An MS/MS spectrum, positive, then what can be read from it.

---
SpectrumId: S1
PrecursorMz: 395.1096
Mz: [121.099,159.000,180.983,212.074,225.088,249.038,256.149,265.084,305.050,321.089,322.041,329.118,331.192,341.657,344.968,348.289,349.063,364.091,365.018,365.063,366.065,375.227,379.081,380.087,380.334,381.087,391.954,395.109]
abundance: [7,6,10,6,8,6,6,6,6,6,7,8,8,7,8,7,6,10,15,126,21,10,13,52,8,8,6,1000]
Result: Best ion formula, uncertain: C22H19O7+. RT 4.8 min.
Structure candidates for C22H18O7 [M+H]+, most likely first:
- COc1cc2oc3oc4cc5c(c(OC)c4c(=O)c3c2cc1O)C=CC(C)(C)O5, p=0.07
- COC1=CC(=O)C(c2coc3cc4c(c(OC)c3c2=O)C=CC(C)(C)O4)=CC1=O, p=0.03
- none of these, p=0.90
Peak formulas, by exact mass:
- 249.038 = C12H9O6+
- 265.084 = C17H13O3+
- 365.063 = C20H13O7+
- 380.087 = C21H16O7+•
- 395.109 = precursor

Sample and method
Species: Citrus sinensis
Mass spectrometer: maXis 4G
Preparation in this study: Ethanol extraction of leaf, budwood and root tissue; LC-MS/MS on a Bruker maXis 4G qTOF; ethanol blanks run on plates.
Sample metadata: extract: ethanol; setting: orchard grove; disease rating: 2; strain: Parson Brown scion; genotype: rootstock Sour Orange; material: Roots; health: Survivor
Study: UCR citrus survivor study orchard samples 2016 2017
